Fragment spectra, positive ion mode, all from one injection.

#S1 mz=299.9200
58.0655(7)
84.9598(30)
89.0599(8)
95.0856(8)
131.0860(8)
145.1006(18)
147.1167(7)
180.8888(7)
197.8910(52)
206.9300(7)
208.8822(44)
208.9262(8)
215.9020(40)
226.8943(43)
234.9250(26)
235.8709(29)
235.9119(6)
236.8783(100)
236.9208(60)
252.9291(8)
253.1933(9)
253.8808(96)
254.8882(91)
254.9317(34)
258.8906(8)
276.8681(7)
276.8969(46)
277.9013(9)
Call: Likely inorganic or metal-containing ion. RT = 469 s

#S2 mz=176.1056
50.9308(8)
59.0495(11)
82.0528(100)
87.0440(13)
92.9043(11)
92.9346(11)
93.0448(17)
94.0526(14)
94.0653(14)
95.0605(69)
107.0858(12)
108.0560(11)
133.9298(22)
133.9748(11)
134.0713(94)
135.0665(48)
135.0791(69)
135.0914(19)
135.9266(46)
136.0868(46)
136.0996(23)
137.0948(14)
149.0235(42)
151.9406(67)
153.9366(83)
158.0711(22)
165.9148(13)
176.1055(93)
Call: Best ion formula, uncertain: C11H14NO+. The call may need more than this one scan. RT = 428 s

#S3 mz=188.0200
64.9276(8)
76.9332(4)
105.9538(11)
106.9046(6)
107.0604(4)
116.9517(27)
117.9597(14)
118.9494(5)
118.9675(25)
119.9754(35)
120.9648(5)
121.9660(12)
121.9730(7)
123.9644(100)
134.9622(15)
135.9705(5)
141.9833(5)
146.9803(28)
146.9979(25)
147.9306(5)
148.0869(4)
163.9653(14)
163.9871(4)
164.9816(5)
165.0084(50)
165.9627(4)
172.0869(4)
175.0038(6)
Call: Likely inorganic or metal-containing ion. RT = 458 s

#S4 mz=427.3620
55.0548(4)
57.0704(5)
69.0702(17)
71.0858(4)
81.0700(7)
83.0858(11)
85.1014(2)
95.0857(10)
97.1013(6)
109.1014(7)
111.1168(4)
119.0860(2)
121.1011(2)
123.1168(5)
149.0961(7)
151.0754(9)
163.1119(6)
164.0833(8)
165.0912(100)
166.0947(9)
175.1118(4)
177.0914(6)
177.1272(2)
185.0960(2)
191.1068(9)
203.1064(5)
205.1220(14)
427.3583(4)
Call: Fragments with one fitting formula: 123.1168 C9H15+, 109.1014 C8H13+, 97.1013 C7H13+, 95.0857 C7H11+, 83.0858 C6H11+, 81.0700 C6H9+, 69.0702 C5H9+, 57.0704 C4H9+. Formula candidates: C23H47N4O3+ (score 0.12, explains 95%). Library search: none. RT = 353 s

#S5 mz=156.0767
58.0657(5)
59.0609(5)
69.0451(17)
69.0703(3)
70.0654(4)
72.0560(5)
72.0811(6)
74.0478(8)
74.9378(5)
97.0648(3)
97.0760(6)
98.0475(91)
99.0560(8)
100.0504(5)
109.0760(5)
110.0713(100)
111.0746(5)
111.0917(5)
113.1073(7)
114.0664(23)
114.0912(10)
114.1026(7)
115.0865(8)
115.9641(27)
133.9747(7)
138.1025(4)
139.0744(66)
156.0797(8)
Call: Likely histidine, NC(Cc1c[nH]cn1)C(=O)O (C6H9N3O2, [M+H]+). RT = 458 s.
Structure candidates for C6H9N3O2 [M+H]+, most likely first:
  75% histidine, NC(Cc1c[nH]cn1)C(=O)O
  25% none of these
Fragment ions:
  58.0657 = C3H8N+ (C3H2N2O2 lost)
  59.0609 = C2H7N2+ (C4H3NO2 lost)
  69.0451 = C3H5N2+ (C3H5NO2 lost)
  70.0654 = C4H8N+ (C2H2N2O2 lost)
  72.0811 = C4H10N+ (C2N2O2 lost)
  97.0760 = C5H9N2+ (CHNO2 lost)
  99.0560 = C4H7N2O+ (C2H3NO lost)
  100.0504 = C3H6N3O+ (C3H4O lost)
  110.0713 = C5H8N3+ histidine immonium
  114.0664 = C4H8N3O+ (C2H2O lost)
  139.0744 = C6H9N3O+•

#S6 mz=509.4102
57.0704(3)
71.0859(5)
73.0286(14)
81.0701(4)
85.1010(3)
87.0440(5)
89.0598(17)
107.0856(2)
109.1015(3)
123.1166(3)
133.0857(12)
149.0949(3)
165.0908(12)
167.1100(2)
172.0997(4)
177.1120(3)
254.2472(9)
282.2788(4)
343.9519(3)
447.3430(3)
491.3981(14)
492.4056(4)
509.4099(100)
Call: Mass differences fit H2O to 491.3981. Fragments with one fitting formula: 123.1166 C9H15+, 109.1015 C8H13+, 107.0856 C8H11+, 89.0598 C4H9O2+, 87.0440 C4H7O2+, 85.1010 C6H13+, 81.0701 C6H9+, 73.0286 C3H5O2+, 71.0859 C5H11+, 57.0704 C4H9+. Possible markers: 89.0598 (polyethylene glycol unit). Formula: undetermined. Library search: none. RT = 351 s

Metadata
Organism: Rattus norvegicus
Instrument: Q Exactive
Material: feces
Title: ONR RatStudy
Tags: Sleep Deprivation
Accession: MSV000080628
